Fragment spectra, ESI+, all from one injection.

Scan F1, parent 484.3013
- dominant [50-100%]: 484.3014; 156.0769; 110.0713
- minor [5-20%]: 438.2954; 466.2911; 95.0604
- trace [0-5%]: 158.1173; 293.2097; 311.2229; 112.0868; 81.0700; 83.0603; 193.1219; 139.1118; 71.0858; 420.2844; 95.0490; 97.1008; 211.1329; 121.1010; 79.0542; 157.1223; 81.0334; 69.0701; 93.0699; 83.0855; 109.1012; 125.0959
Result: C24H42N3O7+; most likely C24H41N3O7 as [M+H]+. No structure assigned. Likely class: Carboxylic acids and derivatives. A better scan would help confirm this. Retention time: 3.6 min.
Peak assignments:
81.0700 = C6H9+
83.0603 = C4H7N2+
95.0604 = C5H7N2+
110.0713 = C5H8N3+
112.0868 = C5H10N3+
156.0769 = C6H10N3O2+
158.1173 = C8H16NO2+
311.2229 = C18H31O4+
438.2954 = C23H40N3O5+
466.2911 = C24H40N3O6+
484.3014 = C24H42N3O7+ precursor

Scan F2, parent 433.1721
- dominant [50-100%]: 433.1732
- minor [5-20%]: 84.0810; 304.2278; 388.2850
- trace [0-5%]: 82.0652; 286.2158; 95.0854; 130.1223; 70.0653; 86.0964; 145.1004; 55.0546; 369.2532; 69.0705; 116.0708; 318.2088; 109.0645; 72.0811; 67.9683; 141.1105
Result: Best ion formula, uncertain: C23H26N2NaO5+. A better scan would help confirm this. Retention time: 3.6 min.
Peak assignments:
55.0546 = C4H7+
69.0705 = C5H9+
70.0653 = C4H8N+
72.0811 = C4H10N+
82.0652 = C5H8N+
84.0810 = C5H10N+
86.0964 = C5H12N+
95.0854 = C7H11+
109.0645 = C7H9O+
116.0708 = C5H10NO2+
130.1223 = C7H16NO+
145.1004 = C11H13+
433.1732 = C23H26N2NaO5+ precursor

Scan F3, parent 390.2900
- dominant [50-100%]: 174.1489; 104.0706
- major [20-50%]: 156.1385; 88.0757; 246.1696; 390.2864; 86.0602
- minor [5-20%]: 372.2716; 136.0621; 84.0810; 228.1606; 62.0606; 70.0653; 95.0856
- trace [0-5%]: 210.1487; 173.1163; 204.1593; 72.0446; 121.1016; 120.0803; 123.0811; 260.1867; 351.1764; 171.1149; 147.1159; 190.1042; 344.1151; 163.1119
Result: By mass alone: 174.1489 C9H20NO2+, 156.1385 C9H18NO+, 136.0621 C5H6N5+, 104.0706 C4H10NO2+, 95.0856 C7H11+, 88.0757 C4H10NO+, 86.0602 C4H8NO+, 84.0810 C5H10N+, 70.0653 C4H8N+, 62.0606 C2H8NO+. Retention time: 3.6 min.

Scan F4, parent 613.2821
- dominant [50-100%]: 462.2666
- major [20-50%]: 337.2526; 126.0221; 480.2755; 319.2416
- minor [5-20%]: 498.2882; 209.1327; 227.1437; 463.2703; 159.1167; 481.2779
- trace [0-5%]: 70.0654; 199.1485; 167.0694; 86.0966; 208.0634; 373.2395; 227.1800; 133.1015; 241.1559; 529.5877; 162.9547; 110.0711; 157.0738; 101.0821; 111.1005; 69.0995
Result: Tentatively 3-Sulfocholyltaurine, CC(CCC(=O)NCCS(=O)(=O)O)C1CCC2C3C(O)CC4CC(OS(=O)(=O)O)CCC4(C)C3CC(O)C12C or a related isomer (C26H45NO10S2, [M+NH4]+). Likely class: Steroids and steroid derivatives. Retention time: 3.6 min.
Ranked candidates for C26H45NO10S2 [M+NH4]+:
3-Sulfocholyltaurine, CC(CCC(=O)NCCS(=O)(=O)O)C1CCC2C3C(O)CC4CC(OS(=O)(=O)O)CCC4(C)C3CC(O)C12C 28%
CC(CCC(=O)NCCS(=O)(=O)O)C1CCC2C3C(OS(=O)(=O)O)CC4CC(O)CCC4(C)C3CC(O)C12C 14%
CC(CCC(=O)NCCS(=O)(=O)O)C1CCC2C3C(O)CC4CC(O)CCC4(C)C3CC(OS(=O)(=O)O)C12C (in silico) 3%
not listed 55%
Peak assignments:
70.0654 = C4H8N+
126.0221 = C2H8NO3S+
159.1167 = C12H15+
199.1485 = C15H19+
227.1437 = C16H19O+

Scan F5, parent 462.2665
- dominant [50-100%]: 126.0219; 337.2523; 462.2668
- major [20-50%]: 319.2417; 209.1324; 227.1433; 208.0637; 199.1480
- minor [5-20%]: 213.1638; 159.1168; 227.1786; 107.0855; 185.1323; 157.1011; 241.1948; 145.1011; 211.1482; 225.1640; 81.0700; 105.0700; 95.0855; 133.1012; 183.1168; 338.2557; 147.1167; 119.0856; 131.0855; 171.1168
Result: Best ion formula, uncertain: C26H40NO4S+. May be an in-source fragment. Retention time: 3.6 min.
Peak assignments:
81.0700 = C6H9+
95.0855 = C7H11+
105.0700 = C8H9+
107.0855 = C8H11+
119.0856 = C9H11+
126.0219 = C2H8NO3S+
131.0855 = C10H11+
133.1012 = C10H13+
145.1011 = C11H13+
147.1167 = C11H15+
157.1011 = C12H13+
159.1168 = C12H15+
171.1168 = C13H15+
183.1168 = C14H15+
185.1323 = C14H17+
199.1480 = C15H19+
208.0637 = C7H14NO4S+
209.1324 = C16H17+
211.1482 = C16H19+
213.1638 = C16H21+
225.1640 = C17H21+
227.1433 = C16H19O+
227.1786 = C17H23+
241.1948 = C18H25+
319.2417 = C24H31+
337.2523 = C24H33O+
462.2668 = C26H40NO4S+ precursor

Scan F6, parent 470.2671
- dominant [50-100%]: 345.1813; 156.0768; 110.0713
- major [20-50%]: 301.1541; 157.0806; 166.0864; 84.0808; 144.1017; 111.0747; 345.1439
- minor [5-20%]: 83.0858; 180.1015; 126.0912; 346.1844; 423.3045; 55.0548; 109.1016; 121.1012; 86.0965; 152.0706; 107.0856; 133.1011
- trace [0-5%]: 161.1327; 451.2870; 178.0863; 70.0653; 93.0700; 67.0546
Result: By mass alone: 156.0768 C6H10N3O2+, 152.0706 C8H10NO2+, 144.1017 C7H14NO2+, 133.1011 C10H13+, 126.0912 C7H12NO+, 121.1012 C9H13+, 110.0713 C5H8N3+, 109.1016 C8H13+, 107.0856 C8H11+, 86.0965 C5H12N+, 84.0808 C5H10N+, 83.0858 C6H11+, 55.0548 C4H7+. Retention time: 3.6 min.

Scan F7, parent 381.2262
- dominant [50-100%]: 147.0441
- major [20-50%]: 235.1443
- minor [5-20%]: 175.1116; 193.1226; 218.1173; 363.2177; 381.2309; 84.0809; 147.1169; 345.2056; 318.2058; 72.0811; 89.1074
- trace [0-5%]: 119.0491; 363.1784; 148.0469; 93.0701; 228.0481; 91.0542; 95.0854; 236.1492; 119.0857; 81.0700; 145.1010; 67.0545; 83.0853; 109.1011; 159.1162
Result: Best ion formula, uncertain: C21H33O6+. A better scan would help confirm this. Retention time: 3.7 min.
Peak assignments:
119.0491 = C8H7O+
147.0441 = C9H7O2+
147.1169 = C11H15+
175.1116 = C12H15O+
193.1226 = C12H17O2+
345.2056 = C21H29O4+
363.2177 = C21H31O5+
381.2309 = C21H33O6+ precursor

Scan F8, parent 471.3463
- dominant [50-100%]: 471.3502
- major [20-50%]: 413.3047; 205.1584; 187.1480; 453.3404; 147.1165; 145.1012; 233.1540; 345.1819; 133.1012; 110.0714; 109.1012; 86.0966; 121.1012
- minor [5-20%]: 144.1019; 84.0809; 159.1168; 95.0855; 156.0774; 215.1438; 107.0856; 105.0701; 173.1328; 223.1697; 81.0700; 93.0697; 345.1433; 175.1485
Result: By mass alone: 173.1328 C13H17+, 159.1168 C12H15+, 147.1165 C11H15+, 145.1012 C11H13+, 144.1019 C7H14NO2+, 133.1012 C10H13+, 121.1012 C9H13+, 110.0714 C5H8N3+, 109.1012 C8H13+, 107.0856 C8H11+, 105.0701 C8H9+, 95.0855 C7H11+, 93.0697 C7H9+, 86.0966 C5H12N+, 84.0809 C5H10N+, 81.0700 C6H9+. Retention time: 3.7 min.

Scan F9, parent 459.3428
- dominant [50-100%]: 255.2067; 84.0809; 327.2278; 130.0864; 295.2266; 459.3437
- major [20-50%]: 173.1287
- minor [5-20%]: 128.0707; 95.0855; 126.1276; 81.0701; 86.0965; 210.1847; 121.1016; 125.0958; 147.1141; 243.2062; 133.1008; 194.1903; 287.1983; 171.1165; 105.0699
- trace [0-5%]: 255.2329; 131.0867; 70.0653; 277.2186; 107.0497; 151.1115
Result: C24H47N2O6+; most likely C24H46N2O6 as [M+H]+. No structure assigned. Likely class: Carboxylic acids and derivatives. Retention time: 3.7 min.
Peak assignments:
70.0653 = C4H8N+
81.0701 = C6H9+
84.0809 = C5H10N+
86.0965 = C5H12N+
95.0855 = C7H11+
105.0699 = C8H9+
107.0497 = C7H7O+
121.1016 = C9H13+
125.0958 = C8H13O+
126.1276 = C8H16N+
128.0707 = C6H10NO2+
130.0864 = C6H12NO2+
133.1008 = C10H13+
151.1115 = C10H15O+
171.1165 = C13H15+
173.1287 = C8H17N2O2+
194.1903 = C13H24N+
210.1847 = C13H24NO+
243.2062 = C13H27N2O2+
255.2067 = C14H27N2O2+
255.2329 = C16H31O2+
295.2266 = C18H31O3+
327.2278 = C17H31N2O4+
459.3437 = C24H47N2O6+ precursor

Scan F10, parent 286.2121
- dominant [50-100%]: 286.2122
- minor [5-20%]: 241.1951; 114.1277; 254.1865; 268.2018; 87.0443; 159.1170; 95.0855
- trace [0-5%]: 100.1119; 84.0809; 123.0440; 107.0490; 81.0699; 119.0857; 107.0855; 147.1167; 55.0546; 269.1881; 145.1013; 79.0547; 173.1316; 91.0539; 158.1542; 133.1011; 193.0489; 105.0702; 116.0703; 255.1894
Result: Best ion formula, uncertain: C14H28N3O3+. The call may need more than this one scan. Retention time: 3.7 min.
Peak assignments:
55.0546 = C4H7+
79.0547 = C6H7+
81.0699 = C6H9+
84.0809 = C5H10N+
87.0443 = C4H7O2+
91.0539 = C7H7+
95.0855 = C7H11+
100.1119 = C6H14N+
105.0702 = C8H9+
107.0490 = C7H7O+
107.0855 = C8H11+
114.1277 = C7H16N+
116.0703 = C5H10NO2+
119.0857 = C9H11+
123.0440 = C7H7O2+
133.1011 = C10H13+
145.1013 = C11H13+
147.1167 = C11H15+
158.1542 = C9H20NO+
159.1170 = C12H15+
254.1865 = C13H24N3O2+
268.2018 = C14H26N3O2+
286.2122 = C14H28N3O3+ precursor

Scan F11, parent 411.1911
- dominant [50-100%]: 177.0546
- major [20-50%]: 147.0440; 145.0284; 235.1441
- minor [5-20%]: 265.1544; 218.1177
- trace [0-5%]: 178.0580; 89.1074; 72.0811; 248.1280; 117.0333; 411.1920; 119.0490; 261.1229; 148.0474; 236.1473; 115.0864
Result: [M+H]+ of C23H26N2O5, probably COc1cc(C=CC(=O)NCCCCNC(=O)C=Cc2ccc(O)cc2)ccc1O. Likely class: Cinnamic acids and derivatives. Retention time: 3.7 min.
Ranked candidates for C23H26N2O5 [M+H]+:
COc1cc(C=CC(=O)NCCCCNC(=O)C=Cc2ccc(O)cc2)ccc1O 71%
Coumaroyl feruloylputrescine, COc1cc(C=CC(=O)N(CCCCN)C(=O)C=Cc2ccc(O)cc2)ccc1O 4%
not listed 25%
Peak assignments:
145.0284 = C9H5O2+
147.0440 = C9H7O2+ coumaroyl acylium
177.0546 = C10H9O3+ feruloyl acylium
218.1177 = C13H16NO2+
235.1441 = C13H19N2O2+
265.1544 = C14H21N2O3+
411.1920 = C23H27N2O5+ precursor

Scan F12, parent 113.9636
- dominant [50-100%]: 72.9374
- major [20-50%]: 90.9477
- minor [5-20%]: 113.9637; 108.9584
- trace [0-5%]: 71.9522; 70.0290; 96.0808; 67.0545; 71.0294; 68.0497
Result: Reads as iron adduct ion (FeC2H4NO+). Retention time: 3.7 min.

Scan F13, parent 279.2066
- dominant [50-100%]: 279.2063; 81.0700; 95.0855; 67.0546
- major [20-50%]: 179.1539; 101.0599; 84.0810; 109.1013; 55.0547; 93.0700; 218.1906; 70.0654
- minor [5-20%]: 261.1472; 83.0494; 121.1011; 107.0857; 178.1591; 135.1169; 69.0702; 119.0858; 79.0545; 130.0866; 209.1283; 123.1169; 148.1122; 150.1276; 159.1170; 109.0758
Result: Formula candidates: C16H27N2O2+, score 0.62. Top candidate: [M+H]+ of C16H26N2O2. If C16H27N2O2+: fragment formulas: 218.1906 C15H24N+, 209.1283 C11H17N2O2+, 179.1539 C11H19N2+, 178.1591 C12H20N+, 159.1170 C12H15+, 150.1276 C10H16N+, 148.1122 C10H14N+, 135.1169 C10H15+, 130.0866 C6H12NO2+, 123.1169 C9H15+, 121.1011 C9H13+, 119.0858 C9H11+, 109.1013 C8H13+, 109.0758 C6H9N2+, 107.0857 C8H11+, 101.0599 C5H9O2+, 95.0855 C7H11+, 93.0700 C7H9+, 84.0810 C5H10N+, 83.0494 C5H7O+, 81.0700 C6H9+, 79.0545 C6H7+, 70.0654 C4H8N+, 69.0702 C5H9+, 67.0546 C5H7+, 55.0547 C4H7+. Retention time: 3.7 min.

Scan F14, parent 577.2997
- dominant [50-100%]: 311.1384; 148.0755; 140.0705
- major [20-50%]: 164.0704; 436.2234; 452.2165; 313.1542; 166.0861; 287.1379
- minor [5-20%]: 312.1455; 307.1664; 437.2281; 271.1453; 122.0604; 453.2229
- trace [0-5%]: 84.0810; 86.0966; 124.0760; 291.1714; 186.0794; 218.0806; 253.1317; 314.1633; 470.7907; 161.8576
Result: Best ion formula, uncertain: C32H41N4O6+. Retention time: 3.7 min.
Peak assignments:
84.0810 = C5H10N+
86.0966 = C5H12N+
122.0604 = C7H8NO+
124.0760 = C7H10NO+
140.0705 = C7H10NO2+
148.0755 = C9H10NO+
164.0704 = C9H10NO2+
166.0861 = C9H12NO2+
271.1453 = C16H19N2O2+
291.1714 = C16H23N2O3+
307.1664 = C16H23N2O4+
311.1384 = C18H19N2O3+
312.1455 = C15H22NO6+
313.1542 = C18H21N2O3+
436.2234 = C25H30N3O4+
452.2165 = C25H30N3O5+

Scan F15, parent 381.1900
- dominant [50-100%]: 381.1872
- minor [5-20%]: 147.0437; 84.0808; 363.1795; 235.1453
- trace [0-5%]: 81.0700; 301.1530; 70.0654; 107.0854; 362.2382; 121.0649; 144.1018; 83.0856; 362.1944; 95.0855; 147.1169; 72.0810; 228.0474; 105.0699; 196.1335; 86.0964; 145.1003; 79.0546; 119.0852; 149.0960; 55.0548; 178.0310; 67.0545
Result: Mass differences fit H2O to 363.1795. By mass alone: 149.0960 C10H13O+, 147.1169 C11H15+, 144.1018 C7H14NO2+, 121.0649 C8H9O+, 119.0852 C9H11+, 107.0854 C8H11+, 105.0699 C8H9+, 95.0855 C7H11+, 86.0964 C5H12N+, 84.0808 C5H10N+, 83.0856 C6H11+, 81.0700 C6H9+, 79.0546 C6H7+, 72.0810 C4H10N+, 70.0654 C4H8N+, 67.0545 C5H7+, 55.0548 C4H7+. Retention time: 3.7 min.

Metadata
Source: Mus musculus
MS platform: Q Exactive
Study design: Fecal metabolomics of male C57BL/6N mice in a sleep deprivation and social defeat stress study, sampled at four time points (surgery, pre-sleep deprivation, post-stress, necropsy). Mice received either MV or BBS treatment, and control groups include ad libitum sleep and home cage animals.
Sleep: ad libitum
Treatment: BBS (control)
Extract: methanol-water (1:1)
Method: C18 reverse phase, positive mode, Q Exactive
Strain: C57BL/6N
Latitude and longitude as deposited: 42.06 N, 87.67 W
Material: stool
Time: post stress
Data set: ONR Primary - Stool
Keywords: sleep, GNPS, ONR, Stool, Metabolomics
Repository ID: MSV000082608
